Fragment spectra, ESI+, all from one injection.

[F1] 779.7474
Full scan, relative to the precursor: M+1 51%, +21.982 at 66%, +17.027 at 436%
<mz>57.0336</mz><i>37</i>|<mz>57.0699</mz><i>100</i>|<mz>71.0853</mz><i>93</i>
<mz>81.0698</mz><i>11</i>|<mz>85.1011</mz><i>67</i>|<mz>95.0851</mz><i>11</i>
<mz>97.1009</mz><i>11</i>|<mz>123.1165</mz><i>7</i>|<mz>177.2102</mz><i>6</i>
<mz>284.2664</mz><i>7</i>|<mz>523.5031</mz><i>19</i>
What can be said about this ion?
Ion C50H99O5+, likely [M+H]+ of C50H98O5; structure open. Confidence 0.87. Retention 27.2 min. Collision energy 30.
Fragment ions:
  m/z 123.1165 C9H15+
  m/z 97.1009 C7H13+
  m/z 95.0851 C7H11+
  m/z 85.1011 C6H13+
  m/z 81.0698 C6H9+
  m/z 71.0853 C5H11+
  m/z 57.0699 C4H9+
  m/z 57.0336 C3H5O+

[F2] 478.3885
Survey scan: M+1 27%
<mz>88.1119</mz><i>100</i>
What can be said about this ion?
Ion formula probably C29H52NO4+. This scan alone may not settle the call. Confidence 0.79. Retention 27.2 min. Collision energy 30.
Fragment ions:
  m/z 88.1119 C5H14N+

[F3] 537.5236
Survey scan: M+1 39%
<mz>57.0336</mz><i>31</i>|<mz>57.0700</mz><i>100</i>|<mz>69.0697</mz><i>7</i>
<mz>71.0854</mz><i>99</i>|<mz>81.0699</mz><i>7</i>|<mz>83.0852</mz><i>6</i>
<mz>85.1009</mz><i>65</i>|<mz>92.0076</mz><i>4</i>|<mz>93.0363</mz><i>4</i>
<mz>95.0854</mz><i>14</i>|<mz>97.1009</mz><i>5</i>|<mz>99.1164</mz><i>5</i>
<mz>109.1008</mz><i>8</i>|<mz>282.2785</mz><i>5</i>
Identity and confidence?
Ion formula probably C35H69O3+. Confidence 0.60. Retention 27.2 min. Collision energy 30.
Fragment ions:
  m/z 109.1008 C8H13+
  m/z 99.1164 C7H15+
  m/z 97.1009 C7H13+
  m/z 95.0854 C7H11+
  m/z 85.1009 C6H13+
  m/z 83.0852 C6H11+
  m/z 81.0699 C6H9+
  m/z 71.0854 C5H11+
  m/z 69.0697 C5H9+
  m/z 57.0700 C4H9+
  m/z 57.0336 C3H5O+

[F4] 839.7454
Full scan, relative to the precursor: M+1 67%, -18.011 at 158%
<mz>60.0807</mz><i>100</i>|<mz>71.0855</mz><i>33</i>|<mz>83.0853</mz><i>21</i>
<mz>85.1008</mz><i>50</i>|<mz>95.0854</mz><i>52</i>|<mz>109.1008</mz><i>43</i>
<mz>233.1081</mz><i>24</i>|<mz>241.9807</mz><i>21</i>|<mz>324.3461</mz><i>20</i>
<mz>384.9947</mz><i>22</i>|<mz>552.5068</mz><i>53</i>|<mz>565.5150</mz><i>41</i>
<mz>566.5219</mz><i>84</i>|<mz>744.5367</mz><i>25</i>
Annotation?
The ion is C53H100NaO5+. This ion alone may not settle the call. Retention 27.2 min. Collision energy 30.

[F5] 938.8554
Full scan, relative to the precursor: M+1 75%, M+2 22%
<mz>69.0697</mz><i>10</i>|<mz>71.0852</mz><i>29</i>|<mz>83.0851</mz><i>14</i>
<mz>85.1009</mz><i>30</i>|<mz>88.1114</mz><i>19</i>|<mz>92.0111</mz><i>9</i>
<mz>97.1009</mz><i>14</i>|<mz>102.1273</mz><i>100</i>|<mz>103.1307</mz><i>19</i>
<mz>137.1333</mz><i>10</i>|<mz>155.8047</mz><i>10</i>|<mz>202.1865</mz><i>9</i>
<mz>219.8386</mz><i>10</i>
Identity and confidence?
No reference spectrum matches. No formula scored well. Small ions: 102.1273 C6H16N+, 97.1009 C7H13+, 88.1114 C5H14N+, 85.1009 C6H13+, 83.0851 C6H11+, 71.0852 C5H11+, 69.0697 C5H9+. Retention 27.2 min. Collision energy 30.

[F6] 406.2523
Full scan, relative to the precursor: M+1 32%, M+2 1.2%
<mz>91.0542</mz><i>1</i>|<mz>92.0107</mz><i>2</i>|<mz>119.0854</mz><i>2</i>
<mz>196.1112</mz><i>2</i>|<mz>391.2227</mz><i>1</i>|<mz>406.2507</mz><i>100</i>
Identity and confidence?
[M+H]+ of C30H31N; best candidate, uncertain: diAMS, CC(C)(c1ccccc1)c1ccc(Nc2ccc(C(C)(C)c3ccccc3)cc2)cc1. Class: Benzene and substituted derivatives. Confidence 0.68. Retention 27.3 min. Collision energy 30.
Ranked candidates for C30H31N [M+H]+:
  diAMS, CC(C)(c1ccccc1)c1ccc(Nc2ccc(C(C)(C)c3ccccc3)cc2)cc1 (68%)
  other (32%)
Fragment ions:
  m/z 406.2507 C30H32N+ (precursor)
  m/z 196.1112 C14H14N+
  m/z 119.0854 C9H11+
  m/z 91.0542 C7H7+

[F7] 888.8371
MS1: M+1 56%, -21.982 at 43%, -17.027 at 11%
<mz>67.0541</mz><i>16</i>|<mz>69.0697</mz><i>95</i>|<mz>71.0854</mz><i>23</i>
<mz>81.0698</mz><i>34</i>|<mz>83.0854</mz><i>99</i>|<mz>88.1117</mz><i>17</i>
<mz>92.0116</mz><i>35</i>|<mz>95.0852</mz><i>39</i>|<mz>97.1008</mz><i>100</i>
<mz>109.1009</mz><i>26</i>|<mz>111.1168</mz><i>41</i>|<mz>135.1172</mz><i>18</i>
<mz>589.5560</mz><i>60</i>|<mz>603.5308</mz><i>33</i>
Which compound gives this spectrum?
Ion formula probably C57H110NO5+. Retention 27.3 min. Collision energy 30.
Fragment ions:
  m/z 603.5308 C39H71O4+
  m/z 135.1172 C10H15+
  m/z 111.1168 C8H15+
  m/z 109.1009 C8H13+
  m/z 97.1008 C7H13+
  m/z 95.0852 C7H11+
  m/z 83.0854 C6H11+
  m/z 81.0698 C6H9+
  m/z 71.0854 C5H11+
  m/z 69.0697 C5H9+
  m/z 67.0541 C5H7+

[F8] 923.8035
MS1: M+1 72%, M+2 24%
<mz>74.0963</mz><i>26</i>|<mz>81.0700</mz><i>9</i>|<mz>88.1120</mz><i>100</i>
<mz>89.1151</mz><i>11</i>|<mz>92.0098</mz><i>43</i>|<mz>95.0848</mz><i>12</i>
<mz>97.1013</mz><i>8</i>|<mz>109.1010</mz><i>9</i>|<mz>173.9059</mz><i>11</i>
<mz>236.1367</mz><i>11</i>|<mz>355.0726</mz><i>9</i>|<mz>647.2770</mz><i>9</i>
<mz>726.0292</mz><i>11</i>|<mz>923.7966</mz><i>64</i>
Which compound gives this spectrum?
The ion is C58H108NaO6+. This ion alone may not settle the call. Much of the strong signal is not assigned to this ion. Retention 27.3 min. Collision energy 30.

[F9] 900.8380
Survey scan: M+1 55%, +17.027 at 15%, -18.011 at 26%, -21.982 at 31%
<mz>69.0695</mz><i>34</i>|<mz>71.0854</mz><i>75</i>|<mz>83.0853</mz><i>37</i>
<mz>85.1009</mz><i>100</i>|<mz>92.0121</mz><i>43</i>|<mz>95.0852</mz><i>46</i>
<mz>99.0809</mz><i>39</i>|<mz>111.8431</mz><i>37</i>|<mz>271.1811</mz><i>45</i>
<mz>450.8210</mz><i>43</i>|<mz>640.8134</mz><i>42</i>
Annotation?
Ion formula probably C58H110NO5+. This ion alone may not settle the call. Confidence 0.76. Retention 27.3 min. Collision energy 30.
Fragment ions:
  m/z 99.0809 C6H11O+
  m/z 95.0852 C7H11+
  m/z 85.1009 C6H13+
  m/z 83.0853 C6H11+
  m/z 71.0854 C5H11+
  m/z 69.0695 C5H9+

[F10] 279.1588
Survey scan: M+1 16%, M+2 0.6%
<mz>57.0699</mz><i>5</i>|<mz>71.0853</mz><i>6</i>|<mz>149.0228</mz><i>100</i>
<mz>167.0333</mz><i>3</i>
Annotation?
[M+H]+ of C16H22O4; best candidate, uncertain: MEHP, CCCCC(CC)COC(=O)c1ccccc1C(=O)O. Class: Benzene and substituted derivatives. Confidence 0.66. Retention 27.3 min. Collision energy 30.
Ranked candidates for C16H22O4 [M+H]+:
  MEHP, CCCCC(CC)COC(=O)c1ccccc1C(=O)O (66%)
  Octyl hydrogen phthalate, CCCCCCCCOC(=O)c1ccccc1C(=O)O (4%)
  other (30%)
Fragment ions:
  m/z 149.0228 C8H5O3+
  m/z 71.0853 C5H11+
  m/z 57.0699 C4H9+

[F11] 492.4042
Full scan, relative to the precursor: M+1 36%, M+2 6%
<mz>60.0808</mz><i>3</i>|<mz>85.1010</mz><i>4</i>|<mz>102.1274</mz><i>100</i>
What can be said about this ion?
Ion formula probably C30H54NO4+. Confidence 0.81. Retention 27.3 min. Collision energy 30.

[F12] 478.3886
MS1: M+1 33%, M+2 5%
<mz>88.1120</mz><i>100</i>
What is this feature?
Ion formula probably C29H52NO4+. Confidence 0.81. Retention 27.3 min. Collision energy 30.
Fragment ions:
  m/z 88.1120 C5H14N+

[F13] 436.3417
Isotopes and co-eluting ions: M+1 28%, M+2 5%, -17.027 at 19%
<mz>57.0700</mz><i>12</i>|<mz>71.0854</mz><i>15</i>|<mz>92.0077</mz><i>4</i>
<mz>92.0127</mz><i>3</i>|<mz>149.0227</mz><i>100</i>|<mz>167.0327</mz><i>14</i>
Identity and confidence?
Ion C26H46NO4+, likely [M+NH4]+ of C26H42O4; structure open. Class: Benzene and substituted derivatives. Confidence 0.92. Retention 27.3 min. Collision energy 30.
Ranked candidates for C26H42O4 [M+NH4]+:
  Dinonyl phthalate, CCCCCCCCCOC(=O)c1ccccc1C(=O)OCCCCCCCCC (11%)
  Octyl decyl phthalate, CCCCCCCCCCOC(=O)c1ccccc1C(=O)OCCCCCCCC (5%)
  1-O-heptyl 2-O-undecyl benzene-1,2-dicarboxylate, CCCCCCCCCCCOC(=O)c1ccccc1C(=O)OCCCCCCC (4%)
  bis(2-ethylheptyl) benzene-1,2-dicarboxylate, CCCCCC(CC)COC(=O)c1ccccc1C(=O)OCC(CC)CCCCC (3%)
  other (77%)
Fragment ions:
  m/z 167.0327 C8H7O4+
  m/z 149.0227 C8H5O3+
  m/z 71.0854 C5H11+
  m/z 57.0700 C4H9+

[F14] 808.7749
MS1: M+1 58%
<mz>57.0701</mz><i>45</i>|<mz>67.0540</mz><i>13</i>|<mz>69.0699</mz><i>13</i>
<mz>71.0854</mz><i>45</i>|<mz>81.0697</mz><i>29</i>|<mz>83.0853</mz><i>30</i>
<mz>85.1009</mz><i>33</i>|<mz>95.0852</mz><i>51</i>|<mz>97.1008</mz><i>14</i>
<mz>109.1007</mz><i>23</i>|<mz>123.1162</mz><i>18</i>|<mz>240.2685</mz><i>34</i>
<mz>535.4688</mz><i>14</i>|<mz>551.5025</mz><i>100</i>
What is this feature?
Ion formula probably C51H102NO5+. Confidence 0.68. Retention 27.3 min. Collision energy 30.
Fragment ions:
  m/z 551.5025 C35H67O4+
  m/z 240.2685 C16H34N+
  m/z 123.1162 C9H15+
  m/z 109.1007 C8H13+
  m/z 97.1008 C7H13+
  m/z 95.0852 C7H11+
  m/z 85.1009 C6H13+
  m/z 83.0853 C6H11+
  m/z 81.0697 C6H9+
  m/z 71.0854 C5H11+
  m/z 69.0699 C5H9+
  m/z 67.0540 C5H7+
  m/z 57.0701 C4H9+

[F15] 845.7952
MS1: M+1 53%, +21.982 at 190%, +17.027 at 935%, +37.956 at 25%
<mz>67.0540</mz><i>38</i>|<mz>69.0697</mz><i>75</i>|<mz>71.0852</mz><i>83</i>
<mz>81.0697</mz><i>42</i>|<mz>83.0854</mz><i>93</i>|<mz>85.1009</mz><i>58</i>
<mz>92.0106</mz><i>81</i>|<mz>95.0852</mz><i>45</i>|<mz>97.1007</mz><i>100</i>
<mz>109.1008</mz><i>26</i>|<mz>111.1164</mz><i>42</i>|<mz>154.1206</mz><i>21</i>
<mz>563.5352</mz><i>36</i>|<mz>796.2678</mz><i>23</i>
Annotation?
Ion formula probably C55H105O5+. Confidence 0.71. Retention 27.4 min. Collision energy 30.
Fragment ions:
  m/z 111.1164 C8H15+
  m/z 109.1008 C8H13+
  m/z 97.1007 C7H13+
  m/z 95.0852 C7H11+
  m/z 85.1009 C6H13+
  m/z 83.0854 C6H11+
  m/z 81.0697 C6H9+
  m/z 71.0852 C5H11+
  m/z 69.0697 C5H9+
  m/z 67.0540 C5H7+

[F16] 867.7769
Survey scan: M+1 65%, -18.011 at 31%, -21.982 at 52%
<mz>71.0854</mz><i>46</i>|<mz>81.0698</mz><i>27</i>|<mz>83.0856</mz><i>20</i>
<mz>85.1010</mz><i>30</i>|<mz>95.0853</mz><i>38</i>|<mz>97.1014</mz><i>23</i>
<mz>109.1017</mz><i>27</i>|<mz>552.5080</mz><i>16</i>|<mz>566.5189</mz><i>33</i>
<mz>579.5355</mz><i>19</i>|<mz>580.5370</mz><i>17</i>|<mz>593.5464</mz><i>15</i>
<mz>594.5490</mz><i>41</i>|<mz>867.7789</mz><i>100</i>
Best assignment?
Ion formula probably C55H104NaO5+. Retention 27.4 min. Collision energy 30.
Fragment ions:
  m/z 867.7789 C55H104NaO5+ (precursor)
  m/z 109.1017 C8H13+
  m/z 97.1014 C7H13+
  m/z 95.0853 C7H11+
  m/z 85.1010 C6H13+
  m/z 83.0856 C6H11+
  m/z 81.0698 C6H9+
  m/z 71.0854 C5H11+

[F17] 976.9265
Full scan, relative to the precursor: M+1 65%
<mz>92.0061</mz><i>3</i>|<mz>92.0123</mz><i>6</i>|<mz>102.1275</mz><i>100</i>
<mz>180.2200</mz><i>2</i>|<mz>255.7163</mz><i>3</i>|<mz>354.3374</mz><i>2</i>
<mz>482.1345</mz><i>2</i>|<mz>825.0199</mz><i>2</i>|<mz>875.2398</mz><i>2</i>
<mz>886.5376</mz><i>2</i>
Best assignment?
Ion formula probably C62H122NO6+. Confidence 0.77. Retention 27.4 min. Collision energy 30.

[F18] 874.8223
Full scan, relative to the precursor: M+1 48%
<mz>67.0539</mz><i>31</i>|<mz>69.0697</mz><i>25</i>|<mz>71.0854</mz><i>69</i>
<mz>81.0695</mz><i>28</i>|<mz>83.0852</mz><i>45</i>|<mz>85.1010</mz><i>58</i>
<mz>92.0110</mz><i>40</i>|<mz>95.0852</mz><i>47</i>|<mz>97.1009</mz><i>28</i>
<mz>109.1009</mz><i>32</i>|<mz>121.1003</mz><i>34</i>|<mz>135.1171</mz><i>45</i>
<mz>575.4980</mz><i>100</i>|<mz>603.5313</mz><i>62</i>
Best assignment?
Ion formula probably C56H108NO5+. This scan alone may not settle the call. Confidence 0.79. Retention 27.4 min. Collision energy 30.
Fragment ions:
  m/z 603.5313 C39H71O4+
  m/z 135.1171 C10H15+
  m/z 121.1003 C9H13+
  m/z 109.1009 C8H13+
  m/z 97.1009 C7H13+
  m/z 95.0852 C7H11+
  m/z 85.1010 C6H13+
  m/z 83.0852 C6H11+
  m/z 81.0695 C6H9+
  m/z 71.0854 C5H11+
  m/z 69.0697 C5H9+
  m/z 67.0539 C5H7+

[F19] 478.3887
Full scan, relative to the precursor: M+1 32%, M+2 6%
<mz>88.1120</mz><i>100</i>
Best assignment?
Ion formula probably C29H52NO4+. Confidence 0.81. Retention 27.4 min. Collision energy 30.
Fragment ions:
  m/z 88.1120 C5H14N+

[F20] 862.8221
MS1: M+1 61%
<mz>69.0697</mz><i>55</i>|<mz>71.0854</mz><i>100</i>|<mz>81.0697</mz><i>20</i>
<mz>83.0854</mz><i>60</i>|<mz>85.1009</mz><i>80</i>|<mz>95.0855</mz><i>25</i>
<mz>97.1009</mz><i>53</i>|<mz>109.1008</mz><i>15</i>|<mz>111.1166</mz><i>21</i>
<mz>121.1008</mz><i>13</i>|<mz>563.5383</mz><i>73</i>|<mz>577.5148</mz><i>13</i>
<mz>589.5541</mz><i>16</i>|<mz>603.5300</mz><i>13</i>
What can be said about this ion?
Ion formula probably C55H108NO5+. Retention 27.4 min. Collision energy 30.
Fragment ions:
  m/z 589.5541 C39H73O3+
  m/z 563.5383 C37H71O3+
  m/z 121.1008 C9H13+
  m/z 111.1166 C8H15+
  m/z 109.1008 C8H13+
  m/z 97.1009 C7H13+
  m/z 95.0855 C7H11+
  m/z 85.1009 C6H13+
  m/z 83.0854 C6H11+
  m/z 81.0697 C6H9+
  m/z 71.0854 C5H11+
  m/z 69.0697 C5H9+

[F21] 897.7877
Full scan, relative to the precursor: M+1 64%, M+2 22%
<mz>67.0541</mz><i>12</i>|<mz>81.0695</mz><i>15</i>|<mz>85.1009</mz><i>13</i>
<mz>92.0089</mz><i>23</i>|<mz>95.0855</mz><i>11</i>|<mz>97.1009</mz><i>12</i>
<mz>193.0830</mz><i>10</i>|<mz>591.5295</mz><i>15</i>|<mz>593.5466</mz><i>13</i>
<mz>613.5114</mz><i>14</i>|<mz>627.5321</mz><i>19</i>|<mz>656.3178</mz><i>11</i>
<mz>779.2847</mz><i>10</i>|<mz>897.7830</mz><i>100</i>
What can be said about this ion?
The ion is C56H106NaO6+. This scan alone may not settle the call. Confidence 0.92. Retention 27.5 min. Collision energy 30.
Fragment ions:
  m/z 897.7830 C56H106NaO6+ (precursor)
  m/z 627.5321 C39H72NaO4+
  m/z 591.5295 C36H72NaO4+
  m/z 193.0830 C9H14NaO3+
  m/z 97.1009 C7H13+
  m/z 95.0855 C7H11+
  m/z 85.1009 C6H13+
  m/z 81.0695 C6H9+
  m/z 67.0541 C5H7+

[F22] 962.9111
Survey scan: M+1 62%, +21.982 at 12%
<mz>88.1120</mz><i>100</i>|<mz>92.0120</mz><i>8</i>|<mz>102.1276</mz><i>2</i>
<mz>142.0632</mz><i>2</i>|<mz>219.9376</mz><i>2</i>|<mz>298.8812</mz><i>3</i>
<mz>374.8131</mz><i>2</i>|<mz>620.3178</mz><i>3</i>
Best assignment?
The ion is C61H120NO6+. Class: Glycerolipids. This scan alone may not settle the call. Confidence 0.93. Retention 27.5 min. Collision energy 30.

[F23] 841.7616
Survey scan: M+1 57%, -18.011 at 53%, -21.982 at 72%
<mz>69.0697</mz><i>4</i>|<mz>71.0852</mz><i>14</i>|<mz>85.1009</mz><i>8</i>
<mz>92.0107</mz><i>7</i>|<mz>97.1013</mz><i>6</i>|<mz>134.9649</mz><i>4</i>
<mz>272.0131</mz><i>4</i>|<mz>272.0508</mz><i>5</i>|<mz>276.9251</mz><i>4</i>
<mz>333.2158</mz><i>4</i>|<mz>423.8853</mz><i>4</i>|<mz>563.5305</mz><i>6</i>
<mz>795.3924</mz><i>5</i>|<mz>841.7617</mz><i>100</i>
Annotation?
The ion is C53H102NaO5+. This ion alone may not settle the call. Retention 27.5 min. Collision energy 30.

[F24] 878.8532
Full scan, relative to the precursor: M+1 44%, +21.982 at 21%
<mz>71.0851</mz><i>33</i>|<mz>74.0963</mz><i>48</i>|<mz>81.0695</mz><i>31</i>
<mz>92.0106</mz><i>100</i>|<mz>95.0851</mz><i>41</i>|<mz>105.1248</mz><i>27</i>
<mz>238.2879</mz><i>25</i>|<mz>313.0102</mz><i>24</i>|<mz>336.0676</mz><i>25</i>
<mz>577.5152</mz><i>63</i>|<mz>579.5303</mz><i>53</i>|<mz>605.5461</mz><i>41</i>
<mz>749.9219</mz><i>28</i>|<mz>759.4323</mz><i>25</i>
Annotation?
Ion formula probably C56H112NO5+. Retention 27.5 min. Collision energy 30.

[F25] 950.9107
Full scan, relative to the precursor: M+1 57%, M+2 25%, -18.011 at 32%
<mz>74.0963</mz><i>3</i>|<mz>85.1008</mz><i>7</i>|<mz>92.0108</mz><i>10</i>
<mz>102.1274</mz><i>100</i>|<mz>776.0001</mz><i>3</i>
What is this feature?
Ion formula probably C60H120NO6+. Confidence 0.69. Retention 27.5 min. Collision energy 30.
Fragment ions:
  m/z 85.1008 C6H13+

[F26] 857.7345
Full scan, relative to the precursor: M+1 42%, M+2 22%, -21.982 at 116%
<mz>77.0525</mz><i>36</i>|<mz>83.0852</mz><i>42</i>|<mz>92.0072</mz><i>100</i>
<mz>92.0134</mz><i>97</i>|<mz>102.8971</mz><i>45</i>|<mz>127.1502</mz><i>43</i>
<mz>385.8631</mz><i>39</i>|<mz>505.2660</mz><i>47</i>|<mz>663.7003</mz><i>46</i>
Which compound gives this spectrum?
The ion is C53H102KO5+. This ion alone may not settle the call. Much of the strong signal is not assigned to this ion. Retention 27.5 min. Collision energy 30.

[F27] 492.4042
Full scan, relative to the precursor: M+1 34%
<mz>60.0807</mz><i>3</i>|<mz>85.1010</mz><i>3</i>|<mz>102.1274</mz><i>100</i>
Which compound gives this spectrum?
Ion formula probably C30H54NO4+. Confidence 0.81. Retention 27.5 min. Collision energy 30.

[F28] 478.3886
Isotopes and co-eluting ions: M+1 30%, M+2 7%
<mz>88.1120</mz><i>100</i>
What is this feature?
Ion formula probably C29H52NO4+. Confidence 0.81. Retention 27.5 min. Collision energy 30.
Fragment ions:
  m/z 88.1120 C5H14N+

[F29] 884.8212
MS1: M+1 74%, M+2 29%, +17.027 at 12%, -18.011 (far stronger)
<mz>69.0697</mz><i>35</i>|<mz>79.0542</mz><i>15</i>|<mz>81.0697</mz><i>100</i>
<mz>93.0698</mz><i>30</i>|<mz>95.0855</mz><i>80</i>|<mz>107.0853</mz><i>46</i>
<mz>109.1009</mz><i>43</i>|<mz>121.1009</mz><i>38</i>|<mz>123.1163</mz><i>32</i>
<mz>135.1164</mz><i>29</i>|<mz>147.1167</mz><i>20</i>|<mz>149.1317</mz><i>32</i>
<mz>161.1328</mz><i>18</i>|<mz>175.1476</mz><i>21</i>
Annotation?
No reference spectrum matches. No formula scored well. Small ions: 149.1317 C11H17+, 147.1167 C11H15+, 135.1164 C10H15+, 123.1163 C9H15+, 121.1009 C9H13+, 109.1009 C8H13+, 107.0853 C8H11+, 95.0855 C7H11+, 93.0698 C7H9+, 81.0697 C6H9+, 79.0542 C6H7+, 69.0697 C5H9+. Retention 27.6 min. Collision energy 30.

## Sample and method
Source: Mus musculus
Acquired on: Thermo Q Exactive Orbitrap
Sample: material: differentiated adipocytes (cultured cells); treatment: even-chain fatty acid mix (FA 16:0, FA 16:1(9Z)); time: 96 h; genotype: wild type; strain: 3T3-L1; dose: 100 uM
Data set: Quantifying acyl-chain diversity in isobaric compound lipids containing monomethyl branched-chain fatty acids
